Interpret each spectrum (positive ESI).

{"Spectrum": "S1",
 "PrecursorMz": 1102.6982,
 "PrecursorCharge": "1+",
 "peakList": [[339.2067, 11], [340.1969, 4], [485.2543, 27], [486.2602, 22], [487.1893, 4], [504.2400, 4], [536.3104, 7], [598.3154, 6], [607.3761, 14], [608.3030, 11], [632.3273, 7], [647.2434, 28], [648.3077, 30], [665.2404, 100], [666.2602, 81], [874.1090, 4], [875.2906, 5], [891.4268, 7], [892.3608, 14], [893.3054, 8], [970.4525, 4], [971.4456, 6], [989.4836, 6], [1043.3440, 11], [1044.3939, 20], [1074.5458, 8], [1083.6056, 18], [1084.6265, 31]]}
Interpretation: Tentatively Aureobasidin A, CCC(C)C1NC(=O)C2CCCN2C(=O)C(Cc2ccccc2)N(C)C(=O)C(Cc2ccccc2)NC(=O)C(C(C)C)N(C)C(=O)C(C(C)CC)OC(=O)C(C(C)(C)O)N(C)C(=O)C(CC(C)C)NC(=O)C(C(C)C)N(C)C1=O or a related isomer (C60H92N8O11, [M+H]+). What was isolated is the M+1 isotope of that ion. Estimated probability 0.52. tR 11.3 min. Collision energy 35.

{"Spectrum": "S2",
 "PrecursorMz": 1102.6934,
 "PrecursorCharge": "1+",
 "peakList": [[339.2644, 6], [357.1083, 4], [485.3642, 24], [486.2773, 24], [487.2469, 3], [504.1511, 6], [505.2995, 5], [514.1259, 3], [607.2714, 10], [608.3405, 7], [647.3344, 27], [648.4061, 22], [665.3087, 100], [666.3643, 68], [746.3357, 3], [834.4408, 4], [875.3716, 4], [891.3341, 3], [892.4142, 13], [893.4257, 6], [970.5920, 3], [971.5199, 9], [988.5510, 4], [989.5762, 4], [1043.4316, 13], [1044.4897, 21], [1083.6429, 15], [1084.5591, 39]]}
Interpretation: Tentatively Aureobasidin A, CCC(C)C1NC(=O)C2CCCN2C(=O)C(Cc2ccccc2)N(C)C(=O)C(Cc2ccccc2)NC(=O)C(C(C)C)N(C)C(=O)C(C(C)CC)OC(=O)C(C(C)(C)O)N(C)C(=O)C(CC(C)C)NC(=O)C(C(C)C)N(C)C1=O or a related isomer (C60H92N8O11, [M+H]+). What was isolated is the M+1 isotope of that ion. Estimated probability 0.52. tR 11.0 min. Collision energy 35.

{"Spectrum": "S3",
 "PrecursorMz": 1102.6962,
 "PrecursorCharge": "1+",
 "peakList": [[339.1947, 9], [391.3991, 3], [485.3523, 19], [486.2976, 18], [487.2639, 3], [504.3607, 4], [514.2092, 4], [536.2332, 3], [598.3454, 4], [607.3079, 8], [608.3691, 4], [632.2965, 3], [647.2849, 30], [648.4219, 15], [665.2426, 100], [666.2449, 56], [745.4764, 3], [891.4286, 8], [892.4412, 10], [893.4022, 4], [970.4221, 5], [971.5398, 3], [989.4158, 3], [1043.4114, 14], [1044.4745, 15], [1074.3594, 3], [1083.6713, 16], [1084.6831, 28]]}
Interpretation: Tentatively Aureobasidin A, CCC(C)C1NC(=O)C2CCCN2C(=O)C(Cc2ccccc2)N(C)C(=O)C(Cc2ccccc2)NC(=O)C(C(C)C)N(C)C(=O)C(C(C)CC)OC(=O)C(C(C)(C)O)N(C)C(=O)C(CC(C)C)NC(=O)C(C(C)C)N(C)C1=O or a related isomer (C60H92N8O11, [M+H]+). What was isolated is the M+1 isotope of that ion. Estimated probability 0.52. tR 11.1 min. Collision energy 35.

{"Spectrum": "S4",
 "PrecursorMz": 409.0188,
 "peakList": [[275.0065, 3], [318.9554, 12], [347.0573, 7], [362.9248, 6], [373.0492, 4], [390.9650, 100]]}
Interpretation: Reads as inorganic or metal-containing ion. This scan alone may not settle the call. Estimated probability 0.78. tR 10.3 min. Collision energy 35.

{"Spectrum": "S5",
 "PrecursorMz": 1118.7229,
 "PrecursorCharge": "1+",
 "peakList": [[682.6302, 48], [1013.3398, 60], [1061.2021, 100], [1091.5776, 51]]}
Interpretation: Tentative composition C60H96N9O11+. Another ion of the same compound would help confirm this. Some main peaks are unassigned, so the spectrum may be mixed. tR 11.2 min. Collision energy 35.

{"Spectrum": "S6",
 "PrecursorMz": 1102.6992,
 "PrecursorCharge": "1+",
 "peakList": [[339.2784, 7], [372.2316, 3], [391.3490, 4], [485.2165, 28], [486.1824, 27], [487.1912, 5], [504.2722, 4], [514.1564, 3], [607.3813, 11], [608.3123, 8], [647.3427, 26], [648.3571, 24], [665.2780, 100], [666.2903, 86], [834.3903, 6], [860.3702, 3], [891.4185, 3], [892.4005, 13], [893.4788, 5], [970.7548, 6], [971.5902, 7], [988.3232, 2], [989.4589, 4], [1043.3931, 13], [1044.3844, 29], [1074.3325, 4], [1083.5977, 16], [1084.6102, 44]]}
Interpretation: Tentatively Aureobasidin A, CCC(C)C1NC(=O)C2CCCN2C(=O)C(Cc2ccccc2)N(C)C(=O)C(Cc2ccccc2)NC(=O)C(C(C)C)N(C)C(=O)C(C(C)CC)OC(=O)C(C(C)(C)O)N(C)C(=O)C(CC(C)C)NC(=O)C(C(C)C)N(C)C1=O or a related isomer (C60H92N8O11, [M+H]+). What was isolated is the M+1 isotope of that ion. Estimated probability 0.52. tR 11.3 min. Collision energy 35.

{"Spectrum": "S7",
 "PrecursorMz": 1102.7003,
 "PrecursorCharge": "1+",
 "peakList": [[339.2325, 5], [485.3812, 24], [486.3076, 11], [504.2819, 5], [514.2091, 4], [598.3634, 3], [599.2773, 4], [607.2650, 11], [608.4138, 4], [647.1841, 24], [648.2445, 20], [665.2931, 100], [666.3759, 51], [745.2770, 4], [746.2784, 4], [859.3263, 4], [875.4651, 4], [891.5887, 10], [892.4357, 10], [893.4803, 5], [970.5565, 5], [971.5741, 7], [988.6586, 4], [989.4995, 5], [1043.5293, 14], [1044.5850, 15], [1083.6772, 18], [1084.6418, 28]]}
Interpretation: Tentatively Aureobasidin A, CCC(C)C1NC(=O)C2CCCN2C(=O)C(Cc2ccccc2)N(C)C(=O)C(Cc2ccccc2)NC(=O)C(C(C)C)N(C)C(=O)C(C(C)CC)OC(=O)C(C(C)(C)O)N(C)C(=O)C(CC(C)C)NC(=O)C(C(C)C)N(C)C1=O or a related isomer (C60H92N8O11, [M+H]+). What was isolated is the M+1 isotope of that ion. Estimated probability 0.52. tR 11.4 min. Collision energy 35.

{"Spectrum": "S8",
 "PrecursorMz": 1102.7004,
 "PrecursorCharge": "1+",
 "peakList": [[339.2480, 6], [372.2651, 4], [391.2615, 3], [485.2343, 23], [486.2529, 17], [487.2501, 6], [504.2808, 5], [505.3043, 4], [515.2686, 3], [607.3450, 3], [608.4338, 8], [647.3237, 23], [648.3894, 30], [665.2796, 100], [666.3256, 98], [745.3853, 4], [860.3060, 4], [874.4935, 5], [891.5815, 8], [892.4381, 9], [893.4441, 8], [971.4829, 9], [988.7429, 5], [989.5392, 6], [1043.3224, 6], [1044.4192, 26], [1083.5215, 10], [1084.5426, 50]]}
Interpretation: Tentatively Aureobasidin A, CCC(C)C1NC(=O)C2CCCN2C(=O)C(Cc2ccccc2)N(C)C(=O)C(Cc2ccccc2)NC(=O)C(C(C)C)N(C)C(=O)C(C(C)CC)OC(=O)C(C(C)(C)O)N(C)C(=O)C(CC(C)C)NC(=O)C(C(C)C)N(C)C1=O or a related isomer (C60H92N8O11, [M+H]+). What was isolated is the M+1 isotope of that ion. Estimated probability 0.52. tR 11.1 min. Collision energy 35.

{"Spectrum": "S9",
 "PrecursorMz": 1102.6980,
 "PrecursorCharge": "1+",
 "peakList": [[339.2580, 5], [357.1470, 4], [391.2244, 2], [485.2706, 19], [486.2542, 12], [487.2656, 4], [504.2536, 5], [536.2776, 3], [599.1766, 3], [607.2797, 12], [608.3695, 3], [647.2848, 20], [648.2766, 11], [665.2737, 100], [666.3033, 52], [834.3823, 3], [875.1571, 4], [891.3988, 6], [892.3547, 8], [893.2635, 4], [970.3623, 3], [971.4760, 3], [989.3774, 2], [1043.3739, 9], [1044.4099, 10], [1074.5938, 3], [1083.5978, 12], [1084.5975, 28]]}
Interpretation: Tentatively Aureobasidin A, CCC(C)C1NC(=O)C2CCCN2C(=O)C(Cc2ccccc2)N(C)C(=O)C(Cc2ccccc2)NC(=O)C(C(C)C)N(C)C(=O)C(C(C)CC)OC(=O)C(C(C)(C)O)N(C)C(=O)C(CC(C)C)NC(=O)C(C(C)C)N(C)C1=O or a related isomer (C60H92N8O11, [M+H]+). What was isolated is the M+1 isotope of that ion. Estimated probability 0.52. tR 10.8 min. Collision energy 35.

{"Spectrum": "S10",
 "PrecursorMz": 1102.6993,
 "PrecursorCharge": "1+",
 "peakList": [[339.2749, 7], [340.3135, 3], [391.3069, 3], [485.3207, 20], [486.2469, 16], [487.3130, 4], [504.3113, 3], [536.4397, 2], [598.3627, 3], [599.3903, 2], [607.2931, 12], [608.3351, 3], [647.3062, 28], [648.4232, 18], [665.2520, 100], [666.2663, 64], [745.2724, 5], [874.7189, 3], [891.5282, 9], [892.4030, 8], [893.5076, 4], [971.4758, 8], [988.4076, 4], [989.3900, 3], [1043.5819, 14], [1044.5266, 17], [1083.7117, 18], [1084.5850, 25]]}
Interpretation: Tentatively Aureobasidin A, CCC(C)C1NC(=O)C2CCCN2C(=O)C(Cc2ccccc2)N(C)C(=O)C(Cc2ccccc2)NC(=O)C(C(C)C)N(C)C(=O)C(C(C)CC)OC(=O)C(C(C)(C)O)N(C)C(=O)C(CC(C)C)NC(=O)C(C(C)C)N(C)C1=O or a related isomer (C60H92N8O11, [M+H]+). What was isolated is the M+1 isotope of that ion. Estimated probability 0.51. tR 11.2 min. Collision energy 35.

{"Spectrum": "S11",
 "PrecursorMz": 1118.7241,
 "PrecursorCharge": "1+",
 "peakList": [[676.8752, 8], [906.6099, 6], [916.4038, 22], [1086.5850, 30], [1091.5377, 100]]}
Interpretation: Tentative composition C60H96N9O11+. Another ion of the same compound would help confirm this. Some main peaks are unassigned, so the spectrum may be mixed. tR 11.3 min. Collision energy 35.

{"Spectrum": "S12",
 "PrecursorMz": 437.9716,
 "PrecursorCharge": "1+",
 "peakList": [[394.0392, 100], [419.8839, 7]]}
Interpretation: Reads as inorganic or metal-containing ion. This scan alone may not settle the call. Estimated probability 0.78. tR 10.4 min. Collision energy 35.

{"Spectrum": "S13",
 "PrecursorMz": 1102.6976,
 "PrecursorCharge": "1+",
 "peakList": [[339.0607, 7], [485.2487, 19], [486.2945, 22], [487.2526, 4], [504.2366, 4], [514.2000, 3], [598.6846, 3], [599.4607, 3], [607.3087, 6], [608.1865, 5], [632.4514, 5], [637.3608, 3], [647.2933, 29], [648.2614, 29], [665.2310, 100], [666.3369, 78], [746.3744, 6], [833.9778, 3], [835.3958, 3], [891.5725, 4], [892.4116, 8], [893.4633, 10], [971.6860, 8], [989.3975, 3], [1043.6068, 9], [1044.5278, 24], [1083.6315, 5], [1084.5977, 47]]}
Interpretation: Tentatively Aureobasidin A, CCC(C)C1NC(=O)C2CCCN2C(=O)C(Cc2ccccc2)N(C)C(=O)C(Cc2ccccc2)NC(=O)C(C(C)C)N(C)C(=O)C(C(C)CC)OC(=O)C(C(C)(C)O)N(C)C(=O)C(CC(C)C)NC(=O)C(C(C)C)N(C)C1=O or a related isomer (C60H92N8O11, [M+H]+). What was isolated is the M+1 isotope of that ion. Estimated probability 0.52. tR 11.2 min. Collision energy 35.

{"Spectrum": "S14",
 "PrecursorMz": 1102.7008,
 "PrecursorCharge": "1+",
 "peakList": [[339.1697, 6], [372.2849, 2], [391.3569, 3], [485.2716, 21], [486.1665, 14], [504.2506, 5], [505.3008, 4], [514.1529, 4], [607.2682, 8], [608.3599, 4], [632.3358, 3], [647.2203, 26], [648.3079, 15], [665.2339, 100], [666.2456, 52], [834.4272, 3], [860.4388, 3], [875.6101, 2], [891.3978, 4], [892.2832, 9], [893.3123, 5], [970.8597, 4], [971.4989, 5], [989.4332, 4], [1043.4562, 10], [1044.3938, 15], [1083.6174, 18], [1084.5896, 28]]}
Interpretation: Tentatively Aureobasidin A, CCC(C)C1NC(=O)C2CCCN2C(=O)C(Cc2ccccc2)N(C)C(=O)C(Cc2ccccc2)NC(=O)C(C(C)C)N(C)C(=O)C(C(C)CC)OC(=O)C(C(C)(C)O)N(C)C(=O)C(CC(C)C)NC(=O)C(C(C)C)N(C)C1=O or a related isomer (C60H92N8O11, [M+H]+). What was isolated is the M+1 isotope of that ion. Estimated probability 0.52. tR 11.0 min. Collision energy 35.

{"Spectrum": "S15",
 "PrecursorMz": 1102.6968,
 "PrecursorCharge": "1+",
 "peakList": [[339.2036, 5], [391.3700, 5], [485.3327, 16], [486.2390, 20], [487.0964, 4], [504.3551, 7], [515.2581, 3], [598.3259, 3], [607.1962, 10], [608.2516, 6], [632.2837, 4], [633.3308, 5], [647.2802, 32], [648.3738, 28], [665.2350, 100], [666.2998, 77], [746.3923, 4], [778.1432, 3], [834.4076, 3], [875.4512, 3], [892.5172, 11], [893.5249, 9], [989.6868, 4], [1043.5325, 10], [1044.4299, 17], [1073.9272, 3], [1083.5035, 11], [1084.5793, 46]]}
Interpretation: Tentatively Aureobasidin A, CCC(C)C1NC(=O)C2CCCN2C(=O)C(Cc2ccccc2)N(C)C(=O)C(Cc2ccccc2)NC(=O)C(C(C)C)N(C)C(=O)C(C(C)CC)OC(=O)C(C(C)(C)O)N(C)C(=O)C(CC(C)C)NC(=O)C(C(C)C)N(C)C1=O or a related isomer (C60H92N8O11, [M+H]+). What was isolated is the M+1 isotope of that ion. Estimated probability 0.52. tR 11.0 min. Collision energy 35.

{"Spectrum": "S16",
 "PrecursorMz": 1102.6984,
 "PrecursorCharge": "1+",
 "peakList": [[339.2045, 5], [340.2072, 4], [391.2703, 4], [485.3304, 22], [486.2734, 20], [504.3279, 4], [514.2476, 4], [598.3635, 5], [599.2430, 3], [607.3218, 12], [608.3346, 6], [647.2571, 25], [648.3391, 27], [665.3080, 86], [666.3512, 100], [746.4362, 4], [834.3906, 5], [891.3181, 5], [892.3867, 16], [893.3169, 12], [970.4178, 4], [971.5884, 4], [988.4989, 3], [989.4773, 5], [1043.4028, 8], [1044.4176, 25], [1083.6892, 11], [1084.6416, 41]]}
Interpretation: Tentatively Aureobasidin A, CCC(C)C1NC(=O)C2CCCN2C(=O)C(Cc2ccccc2)N(C)C(=O)C(Cc2ccccc2)NC(=O)C(C(C)C)N(C)C(=O)C(C(C)CC)OC(=O)C(C(C)(C)O)N(C)C(=O)C(CC(C)C)NC(=O)C(C(C)C)N(C)C1=O or a related isomer (C60H92N8O11, [M+H]+). What was isolated is the M+1 isotope of that ion. Estimated probability 0.52. tR 10.9 min. Collision energy 35.

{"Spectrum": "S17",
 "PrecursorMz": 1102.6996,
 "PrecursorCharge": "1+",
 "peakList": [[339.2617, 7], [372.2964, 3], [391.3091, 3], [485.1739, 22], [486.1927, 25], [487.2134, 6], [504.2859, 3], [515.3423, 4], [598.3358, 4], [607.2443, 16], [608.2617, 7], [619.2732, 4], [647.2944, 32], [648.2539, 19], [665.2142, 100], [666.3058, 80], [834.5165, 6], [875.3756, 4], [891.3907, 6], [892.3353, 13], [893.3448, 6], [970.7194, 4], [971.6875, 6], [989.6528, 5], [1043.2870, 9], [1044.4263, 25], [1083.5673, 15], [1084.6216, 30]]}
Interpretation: Tentatively Aureobasidin A, CCC(C)C1NC(=O)C2CCCN2C(=O)C(Cc2ccccc2)N(C)C(=O)C(Cc2ccccc2)NC(=O)C(C(C)C)N(C)C(=O)C(C(C)CC)OC(=O)C(C(C)(C)O)N(C)C(=O)C(CC(C)C)NC(=O)C(C(C)C)N(C)C1=O or a related isomer (C60H92N8O11, [M+H]+). What was isolated is the M+1 isotope of that ion. Estimated probability 0.52. tR 10.9 min. Collision energy 35.

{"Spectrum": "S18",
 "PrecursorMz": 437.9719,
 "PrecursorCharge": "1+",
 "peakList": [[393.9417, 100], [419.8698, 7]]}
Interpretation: Reads as inorganic or metal-containing ion. This scan alone may not settle the call. Estimated probability 0.78. tR 10.4 min. Collision energy 35.

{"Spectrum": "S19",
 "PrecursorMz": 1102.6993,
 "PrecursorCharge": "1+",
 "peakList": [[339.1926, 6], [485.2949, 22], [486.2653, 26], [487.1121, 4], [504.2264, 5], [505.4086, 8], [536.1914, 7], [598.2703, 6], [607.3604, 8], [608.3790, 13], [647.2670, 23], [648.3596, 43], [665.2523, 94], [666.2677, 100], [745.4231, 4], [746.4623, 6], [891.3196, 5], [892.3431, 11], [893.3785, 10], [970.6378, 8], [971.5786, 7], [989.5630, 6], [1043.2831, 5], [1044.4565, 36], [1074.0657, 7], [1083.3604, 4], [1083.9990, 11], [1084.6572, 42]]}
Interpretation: Tentatively Aureobasidin A, CCC(C)C1NC(=O)C2CCCN2C(=O)C(Cc2ccccc2)N(C)C(=O)C(Cc2ccccc2)NC(=O)C(C(C)C)N(C)C(=O)C(C(C)CC)OC(=O)C(C(C)(C)O)N(C)C(=O)C(CC(C)C)NC(=O)C(C(C)C)N(C)C1=O or a related isomer (C60H92N8O11, [M+H]+). What was isolated is the M+1 isotope of that ion. Estimated probability 0.52. tR 11.3 min. Collision energy 35.

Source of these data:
Source given for the study: Brassica oleracea var. capitata
MS platform: LTQ-FT (Thermo Fisher Scientific)
Sample: cultivar: Kanroku; tissue: leaf; organism: Brassica oleracea var. capitata
Study: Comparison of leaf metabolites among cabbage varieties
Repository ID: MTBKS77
